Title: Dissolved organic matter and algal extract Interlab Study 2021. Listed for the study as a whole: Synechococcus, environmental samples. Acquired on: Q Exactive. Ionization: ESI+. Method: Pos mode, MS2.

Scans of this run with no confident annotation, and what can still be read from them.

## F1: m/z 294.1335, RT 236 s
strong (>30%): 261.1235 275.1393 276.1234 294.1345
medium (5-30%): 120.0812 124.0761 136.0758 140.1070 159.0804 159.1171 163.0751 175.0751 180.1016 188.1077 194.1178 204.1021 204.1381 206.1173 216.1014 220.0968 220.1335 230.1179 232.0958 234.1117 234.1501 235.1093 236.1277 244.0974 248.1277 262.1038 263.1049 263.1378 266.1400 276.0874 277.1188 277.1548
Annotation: Likely formula C15H19NO5 ([M+H]+, ion C15H20NO5+). (p = 0.84).
Peak assignments: m/z 294.1345 precursor; m/z 276.1234 C15H18NO4+ (loss of H2O); m/z 266.1400 C14H20NO4+ (loss of CO); m/z 244.0974 C14H14NO3+ (loss of CH6O2); m/z 230.1179 C14H16NO2+ (loss of CH2O2 + H2O); m/z 220.1335 C13H18NO2+ (loss of C2H2O3); m/z 220.0968 C12H14NO3+ (loss of C3H6O2); m/z 206.1173 C12H16NO2+ (loss of C3H4O3); m/z 204.1381 C13H18NO+ (loss of C2H2O4); m/z 204.1021 C12H14NO2+ (loss of C3H6O3); m/z 194.1178 C11H16NO2+ (loss of C4H4O3); m/z 188.1077 C12H14NO+ (loss of C3H6O4); m/z 180.1016 C10H14NO2+ (loss of C5H6O3); m/z 175.0751 C11H11O2+ (loss of C4H9NO3); m/z 163.0751 C10H11O2+ (loss of C5H9NO3); m/z 159.1171 C12H15+ (loss of C3H5NO5); m/z 159.0804 C11H11O+ (loss of C4H9NO4); m/z 140.1070 C8H14NO+ (loss of C7H6O4); m/z 136.0758 C8H10NO+ (loss of C7H10O4); m/z 124.0761 C7H10NO+ (loss of C8H10O4); m/z 120.0812 C8H10N+ (loss of C7H10O5)

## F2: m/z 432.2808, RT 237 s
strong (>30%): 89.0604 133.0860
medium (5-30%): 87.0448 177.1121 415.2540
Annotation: [M+NH4]+ of C18H38O10, probably Nonaethylene glycol, OCCOCCOCCOCCOCCOCCOCCOCCOCCO. Likely class: Organooxygen compounds. (p = 0.88).
Ranked candidates for C18H38O10 [M+NH4]+: Nonaethylene glycol, OCCOCCOCCOCCOCCOCCOCCOCCOCCO 88%; not listed 12%
Peak assignments: m/z 415.2540 C18H39O10+ (loss of NH3); m/z 177.1121 C8H17O4+ (*CCOCCOCCOCCO); m/z 89.0604 C4H9O2+ (*CCOCCO); m/z 87.0448 C4H7O2+

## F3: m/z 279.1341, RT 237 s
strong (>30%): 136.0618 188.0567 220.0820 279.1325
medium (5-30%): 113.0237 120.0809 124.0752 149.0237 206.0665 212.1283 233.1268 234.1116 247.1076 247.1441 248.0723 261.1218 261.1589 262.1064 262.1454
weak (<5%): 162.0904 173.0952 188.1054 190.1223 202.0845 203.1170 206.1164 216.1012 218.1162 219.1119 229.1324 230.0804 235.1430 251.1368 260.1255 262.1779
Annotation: Precursor loses CH4O to 247.1076. Small ions: 136.0618 C5H6N5+, 120.0809 C8H10N+, 113.0237 C5H5O3+.

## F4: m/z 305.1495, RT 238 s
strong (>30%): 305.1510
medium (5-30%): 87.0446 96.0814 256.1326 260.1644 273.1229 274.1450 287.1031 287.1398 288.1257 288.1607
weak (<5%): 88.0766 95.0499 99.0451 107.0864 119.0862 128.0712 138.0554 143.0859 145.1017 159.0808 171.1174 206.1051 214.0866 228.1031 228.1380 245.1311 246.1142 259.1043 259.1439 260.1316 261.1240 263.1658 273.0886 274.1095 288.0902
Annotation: Likely formula C16H20N2O4 ([M+H]+, ion C16H21N2O4+). (p = 0.73).
Ranked candidates: Tomaymycin, CC=C1CC2C(OC)Nc3cc(O)c(OC)cc3C(=O)N2C1 as [M+H]+ 27%; Lycorine, OC1C=C2CCN3Cc4cc5c(cc4C(C1O)C23)OCO5 as [M+NH4]+ 5%; not listed 68%
Peak assignments: m/z 305.1510 precursor; m/z 287.1398 C16H19N2O3+ (loss of H2O); m/z 261.1240 C14H17N2O3+ (loss of C2H4O); m/z 259.1439 C15H19N2O2+ (loss of CH2O2); m/z 246.1142 C14H16NO3+ (loss of C2H5NO); m/z 228.1380 C15H18NO+ (loss of CH3NO3); m/z 228.1031 C14H14NO2+ (loss of C2H7NO2); m/z 214.0866 C13H12NO2+ (loss of C3H9NO2); m/z 206.1051 C11H14N2O2+•; m/z 171.1174 C13H15+ (loss of C3H6N2O4); m/z 159.0808 C11H11O+ (loss of C5H10N2O3); m/z 145.1017 C11H13+ (loss of C5H8N2O4); m/z 143.0859 C11H11+ (loss of C5H10N2O4); m/z 138.0554 C7H8NO2+ (loss of C9H13NO2); m/z 128.0712 C6H10NO2+ (loss of C10H11NO2); m/z 119.0862 C9H11+ (loss of C7H10N2O4); m/z 107.0864 C8H11+ (loss of C8H10N2O4); m/z 99.0451 C5H7O2+; m/z 96.0814 C6H10N+; m/z 95.0499 C6H7O+; m/z 88.0766 C4H10NO+; m/z 87.0446 C4H7O2+

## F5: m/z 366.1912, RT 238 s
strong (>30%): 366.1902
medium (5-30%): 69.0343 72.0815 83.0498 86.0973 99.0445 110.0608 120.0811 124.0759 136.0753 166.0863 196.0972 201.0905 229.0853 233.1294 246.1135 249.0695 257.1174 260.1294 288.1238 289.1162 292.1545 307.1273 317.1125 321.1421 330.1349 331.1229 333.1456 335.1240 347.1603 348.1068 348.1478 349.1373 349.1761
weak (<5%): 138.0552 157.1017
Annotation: Ion formula probably C19H28NO6+.

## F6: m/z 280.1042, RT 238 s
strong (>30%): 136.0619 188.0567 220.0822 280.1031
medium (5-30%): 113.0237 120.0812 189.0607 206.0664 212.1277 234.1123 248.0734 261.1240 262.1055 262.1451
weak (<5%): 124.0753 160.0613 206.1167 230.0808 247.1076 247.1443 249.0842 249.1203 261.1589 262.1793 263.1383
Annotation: Small ions: 136.0619 C5H6N5+, 120.0812 C8H10N+, 113.0237 C5H5O3+.

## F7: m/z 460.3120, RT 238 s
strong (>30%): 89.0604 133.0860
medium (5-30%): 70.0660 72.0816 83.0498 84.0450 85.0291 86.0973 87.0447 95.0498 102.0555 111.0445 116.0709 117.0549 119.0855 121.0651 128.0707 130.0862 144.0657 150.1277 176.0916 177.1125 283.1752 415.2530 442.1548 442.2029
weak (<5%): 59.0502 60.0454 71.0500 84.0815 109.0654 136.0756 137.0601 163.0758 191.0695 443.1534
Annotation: Ion formula probably C20H46NO10+. Likely class: Organooxygen compounds. (p = 0.88).
Peak assignments: m/z 283.1752 C12H27O7+ (loss of C8H19NO3); m/z 177.1125 C8H17O4+; m/z 176.0916 C7H14NO4+; m/z 163.0758 C10H11O2+; m/z 150.1277 C10H16N+; m/z 137.0601 C8H9O2+; m/z 121.0651 C8H9O+; m/z 119.0855 C9H11+; m/z 117.0549 C5H9O3+; m/z 111.0445 C6H7O2+; m/z 109.0654 C7H9O+; m/z 95.0498 C6H7O+; m/z 89.0604 C4H9O2+; m/z 87.0447 C4H7O2+; m/z 85.0291 C4H5O2+; m/z 83.0498 C5H7O+; m/z 71.0500 C4H7O+; m/z 59.0502 C3H7O+

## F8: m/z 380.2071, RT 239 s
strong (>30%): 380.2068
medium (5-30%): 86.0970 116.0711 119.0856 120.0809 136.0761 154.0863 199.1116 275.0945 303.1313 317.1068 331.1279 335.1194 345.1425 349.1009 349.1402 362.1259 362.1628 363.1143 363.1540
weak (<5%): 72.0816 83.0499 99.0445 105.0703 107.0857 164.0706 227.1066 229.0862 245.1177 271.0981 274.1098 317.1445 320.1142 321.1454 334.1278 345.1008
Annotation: Ion formula probably C20H30NO6+.
